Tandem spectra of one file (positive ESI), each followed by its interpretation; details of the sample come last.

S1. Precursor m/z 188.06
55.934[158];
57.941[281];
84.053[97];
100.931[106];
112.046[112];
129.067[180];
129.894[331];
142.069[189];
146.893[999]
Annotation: Likely inorganic or metal-containing ion. This scan alone may not settle the call. RT 11.1 min.

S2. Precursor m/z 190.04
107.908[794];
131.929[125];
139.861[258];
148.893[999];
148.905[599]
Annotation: Likely inorganic or metal-containing ion. This scan alone may not settle the call. RT 11.1 min.

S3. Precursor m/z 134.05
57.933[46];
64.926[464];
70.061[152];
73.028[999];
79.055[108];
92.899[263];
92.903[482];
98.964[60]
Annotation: Likely inorganic or metal-containing ion. This scan alone may not settle the call. RT 11.1 min.

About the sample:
Species: Mus musculus
Mass spectrometer: ABI Sciex 5600 TripleTOF
Sample: genotype: wild type; material: serum; treatment: none (chow diet); chromatography: Reversed phase; ACQUITY UPLC BEH C18 (100 x 2.1mm,1.7um)
Dataset: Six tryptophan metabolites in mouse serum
